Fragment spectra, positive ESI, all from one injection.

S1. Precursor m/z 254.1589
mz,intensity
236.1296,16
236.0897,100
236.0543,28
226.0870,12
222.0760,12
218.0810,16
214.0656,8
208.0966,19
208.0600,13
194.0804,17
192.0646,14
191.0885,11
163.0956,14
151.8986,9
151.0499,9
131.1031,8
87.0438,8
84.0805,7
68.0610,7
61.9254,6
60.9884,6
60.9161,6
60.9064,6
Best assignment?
The ion is C10H24NO6+. This scan alone may not settle the call. tR 86 s.

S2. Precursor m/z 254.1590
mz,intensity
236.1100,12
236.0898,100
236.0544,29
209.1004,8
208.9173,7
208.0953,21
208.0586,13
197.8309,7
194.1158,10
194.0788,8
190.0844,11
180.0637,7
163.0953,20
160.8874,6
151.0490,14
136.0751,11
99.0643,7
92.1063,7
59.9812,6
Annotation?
The ion is C10H24NO6+. This scan alone may not settle the call. tR 88 s.

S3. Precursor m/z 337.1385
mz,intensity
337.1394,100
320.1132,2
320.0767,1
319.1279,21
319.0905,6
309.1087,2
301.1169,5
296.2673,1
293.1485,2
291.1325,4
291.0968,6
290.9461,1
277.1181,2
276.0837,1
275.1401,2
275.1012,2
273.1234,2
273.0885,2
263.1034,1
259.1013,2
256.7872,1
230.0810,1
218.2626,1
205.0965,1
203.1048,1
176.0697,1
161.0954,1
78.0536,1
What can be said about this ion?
Losses from the precursor: 2 H2O to 301.1169, CH2O2 to 291.1325. No confident formula. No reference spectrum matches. tR 90 s.

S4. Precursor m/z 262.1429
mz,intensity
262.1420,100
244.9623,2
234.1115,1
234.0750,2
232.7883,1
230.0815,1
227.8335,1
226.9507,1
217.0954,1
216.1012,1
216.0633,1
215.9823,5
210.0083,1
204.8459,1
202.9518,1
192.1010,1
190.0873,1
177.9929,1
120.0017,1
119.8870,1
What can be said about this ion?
Tentative composition C15H20NO3+. This scan alone may not settle the call. tR 91 s.

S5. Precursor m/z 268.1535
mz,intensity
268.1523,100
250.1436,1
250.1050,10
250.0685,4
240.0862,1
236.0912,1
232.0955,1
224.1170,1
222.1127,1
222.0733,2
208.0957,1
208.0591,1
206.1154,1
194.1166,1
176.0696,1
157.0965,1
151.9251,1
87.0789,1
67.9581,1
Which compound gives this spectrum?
The ion is C14H22NO4+. This scan alone may not settle the call. tR 91 s.

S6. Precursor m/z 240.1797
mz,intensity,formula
222.1458,2,
222.1102,4,
222.0735,2,
222.0374,3,
217.0979,2,
195.1215,92,C8H19O5+ loss of C2H7N
194.0813,2,
180.1380,1,
177.1109,7,C8H17O4+ loss of C2H9NO
166.0852,2,
151.0952,6,C6H15O4+ loss of C4H11NO
134.0887,1,
133.0850,28,
120.0799,100,
107.0694,5,C4H11O3+
103.0381,10,C4H7O3+
89.0589,23,C4H9O2+
Best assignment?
The ion is C10H26NO5+. Class: Organooxygen compounds. This scan alone may not settle the call. Confidence 0.97. tR 95 s.

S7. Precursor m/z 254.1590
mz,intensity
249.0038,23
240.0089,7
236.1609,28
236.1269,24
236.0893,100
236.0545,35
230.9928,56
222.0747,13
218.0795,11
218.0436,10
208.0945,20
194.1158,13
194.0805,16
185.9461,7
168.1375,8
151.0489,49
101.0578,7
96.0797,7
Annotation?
The ion is C10H24NO6+. This scan alone may not settle the call. tR 100 s.

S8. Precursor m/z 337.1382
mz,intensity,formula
337.1385,100,precursor
327.1843,1,
320.1121,2,
319.1635,1,
319.1276,19,C16H19N2O5+ loss of H2O
319.0912,5,
310.3450,1,
309.1068,1,C14H17N2O6+ loss of C2H4
301.1159,1,C16H17N2O4+ loss of 2 H2O
301.0802,2,
293.1479,1,C15H21N2O4+ loss of CO2
292.0797,1,C14H14NO6+ loss of C2H7N
291.1281,2,
291.0989,3,
277.1180,2,
275.1391,2,
275.1004,1,C14H15N2O4+ loss of C2H6O2
274.1067,1,
273.1223,1,C15H17N2O3+ loss of CH2O2 + H2O
263.1023,1,
262.8841,1,
261.1213,1,
232.0970,1,
201.0937,1,
187.8474,1,
187.0752,1,
177.0539,1,C10H9O3+
154.1691,1,
Identity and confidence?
Tentative composition C16H21N2O6+. Confidence 0.85. tR 101 s.

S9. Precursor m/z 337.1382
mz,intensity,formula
337.1365,100,precursor
320.1112,2,C16H18NO6+ loss of NH3
319.1615,2,
319.1267,31,C16H19N2O5+ loss of H2O
319.0904,4,
305.1094,1,
301.1166,3,C16H17N2O4+ loss of 2 H2O
293.1472,1,
292.1161,1,
292.0800,1,
291.1297,4,
291.0952,3,C14H15N2O5+ loss of C2H6O
277.1152,2,
276.1218,1,
275.1367,3,C15H19N2O3+ loss of CH2O3
275.1005,1,
274.1057,1,
273.1227,1,
273.0839,1,
263.0999,2,C13H15N2O4+ loss of C3H6O2
248.1283,1,
248.0896,1,
232.0961,1,
209.1348,1,
182.0791,1,
165.0904,1,
125.0583,1,
119.0846,1,
Annotation?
Tentative composition C16H21N2O6+. Confidence 0.85. tR 103 s.

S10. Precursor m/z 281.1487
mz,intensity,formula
281.1479,100,precursor
264.0854,1,
263.1372,20,C14H19N2O3+ loss of H2O
263.1012,5,
253.1188,1,
245.1272,7,C14H17N2O2+ loss of 2 H2O
245.0901,1,
239.1026,1,
237.1218,2,C12H17N2O3+ loss of C2H4O
236.0893,1,C12H14NO4+ loss of C2H7N
235.1426,1,
235.1080,2,
235.0718,1,
221.0915,3,C11H13N2O3+ loss of C3H8O
219.1481,1,C13H19N2O+ loss of CH2O3
219.1116,1,C12H15N2O2+ loss of C2H6O2
207.1134,1,
193.1328,1,C11H17N2O+ loss of C3H4O3
192.1006,1,
162.0395,1,
136.0605,1,
What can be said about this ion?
The ion is C14H21N2O4+. This scan alone may not settle the call. Confidence 0.93. tR 106 s.

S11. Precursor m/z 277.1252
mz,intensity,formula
277.1240,100,precursor
259.1138,59,C10H20NaO6+ loss of H2O
233.1273,1,
231.1108,1,
231.0741,1,
86.0309,1,
85.0276,1,
Best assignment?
Ion C10H22NaO7+, likely [M+Na]+ of C10H22O7; structure open. This scan alone may not settle the call. Confidence 0.81. tR 109 s.

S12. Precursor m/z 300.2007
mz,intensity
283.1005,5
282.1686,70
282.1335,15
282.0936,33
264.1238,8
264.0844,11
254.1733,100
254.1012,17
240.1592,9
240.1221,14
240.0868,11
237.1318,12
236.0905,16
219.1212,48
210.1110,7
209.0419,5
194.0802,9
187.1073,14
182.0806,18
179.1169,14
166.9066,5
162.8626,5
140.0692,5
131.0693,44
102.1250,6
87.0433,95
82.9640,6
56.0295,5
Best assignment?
Tentative composition C12H30NO7+. This scan alone may not settle the call. tR 109 s.

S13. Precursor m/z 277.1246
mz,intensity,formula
277.1237,100,precursor
259.1136,60,C10H20NaO6+ loss of H2O
231.0744,1,
218.0551,1,
85.0254,1,
Annotation?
Ion C10H22NaO7+, likely [M+Na]+ of C10H22O7; structure open. This scan alone may not settle the call. Confidence 0.80. tR 111 s.

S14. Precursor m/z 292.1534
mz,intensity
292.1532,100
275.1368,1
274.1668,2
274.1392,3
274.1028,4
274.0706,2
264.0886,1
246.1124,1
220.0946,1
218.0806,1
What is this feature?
Tentative composition C16H22NO4+. This scan alone may not settle the call. tR 112 s.

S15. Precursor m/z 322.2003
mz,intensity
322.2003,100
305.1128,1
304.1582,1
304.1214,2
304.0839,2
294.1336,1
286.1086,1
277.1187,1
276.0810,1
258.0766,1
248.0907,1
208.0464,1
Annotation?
Tentative composition C18H28NO4+. This scan alone may not settle the call. tR 113 s.

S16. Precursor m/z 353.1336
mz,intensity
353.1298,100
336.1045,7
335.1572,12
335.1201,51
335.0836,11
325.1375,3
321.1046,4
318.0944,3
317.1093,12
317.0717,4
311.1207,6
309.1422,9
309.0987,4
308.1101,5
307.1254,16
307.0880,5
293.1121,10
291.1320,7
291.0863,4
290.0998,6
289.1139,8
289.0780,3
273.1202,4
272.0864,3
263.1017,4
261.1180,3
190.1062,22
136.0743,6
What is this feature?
Tentative composition C16H21N2O7+. This spectrum alone may not be enough to confirm it. tR 116 s.

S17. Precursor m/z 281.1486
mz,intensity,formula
281.1476,100,precursor
264.0844,1,
263.1373,17,C14H19N2O3+ loss of H2O
263.1019,4,
263.0157,1,
253.1195,1,
253.0842,1,
245.1267,4,C14H17N2O2+ loss of 2 H2O
239.1015,1,C11H15N2O4+ loss of C3H6
237.1216,5,C12H17N2O3+ loss of C2H4O
236.0911,1,
235.1431,1,C13H19N2O2+ loss of CH2O2
235.1101,1,
221.0918,1,
221.0076,1,
220.0976,1,
219.1476,1,C13H19N2O+ loss of CH2O3
219.1121,1,
207.1126,2,
193.1326,2,C11H17N2O+ loss of C3H4O3
140.0587,1,
136.0621,1,
What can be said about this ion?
The ion is C14H21N2O4+. This scan alone may not settle the call. Confidence 0.95. tR 118 s.
Ranked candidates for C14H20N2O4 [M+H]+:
NCCCC(NC(Cc1ccccc1)C(=O)O)C(=O)O: 13%
2,5-bis(propylamino)terephthalic acid, CCCNc1cc(C(=O)O)c(NCCC)cc1C(=O)O: 7%
not listed: 80%

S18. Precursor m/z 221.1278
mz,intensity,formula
221.1279,100,precursor
215.0481,1,
204.0645,1,
203.1169,22,C12H15N2O+ loss of H2O
203.0810,1,
203.0682,1,
203.0436,1,
201.0319,1,
193.1325,1,C11H17N2O+ loss of CO
193.0972,1,
193.0838,1,
179.1052,6,C11H15O2+ loss of CH2N2
177.1012,1,
175.1218,3,C11H15N2+ loss of CH2O2
175.1099,1,
175.0856,1,
175.0739,1,C11H11O2+ loss of CH6N2
165.0536,6,
161.0955,2,C11H13O+ loss of CH4N2O
161.0583,1,C10H9O2+ loss of C2H8N2
160.0855,1,
147.0790,1,C10H11O+ loss of C2H6N2O
137.0581,1,
120.0792,1,
Identity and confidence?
Ion C12H17N2O2+, likely [M+H]+ of C12H16N2O2; structure open. Confidence 0.76. tR 118 s.
Ranked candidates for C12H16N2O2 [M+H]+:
4-(5,6,7,8-tetrahydro-1,8-naphthyridin-2-yl)butanoic acid, O=C(O)CCCc1ccc2c(n1)NCCC2: 15%
not listed: 85%

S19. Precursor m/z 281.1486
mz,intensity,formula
281.1474,100,precursor
264.1197,1,
264.0846,1,
263.1372,15,C14H19N2O3+ loss of H2O
263.1006,5,
263.0663,1,
263.0178,1,
253.1183,1,
245.1267,4,C14H17N2O2+ loss of 2 H2O
239.1029,1,
237.1216,4,C12H17N2O3+ loss of C2H4O
236.0895,1,C12H14NO4+ loss of C2H7N
235.1453,1,
235.1086,2,
221.0905,1,
221.0054,1,
220.0949,1,
219.1473,1,C13H19N2O+ loss of CH2O3
217.0838,1,
207.1122,1,C11H15N2O2+ loss of C3H6O2
195.1121,1,C10H15N2O2+ loss of C4H6O2
193.1324,2,C11H17N2O+ loss of C3H4O3
192.1005,1,
162.0398,1,
140.0569,2,C6H8N2O2+•
139.0489,1,
136.0603,2,C4H10NO4+
What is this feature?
The ion is C14H21N2O4+. This scan alone may not settle the call. Confidence 0.93. tR 119 s.

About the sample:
Source given for the study: environmental samples
Instrument: LTQ Orbitrap Elite
Sample: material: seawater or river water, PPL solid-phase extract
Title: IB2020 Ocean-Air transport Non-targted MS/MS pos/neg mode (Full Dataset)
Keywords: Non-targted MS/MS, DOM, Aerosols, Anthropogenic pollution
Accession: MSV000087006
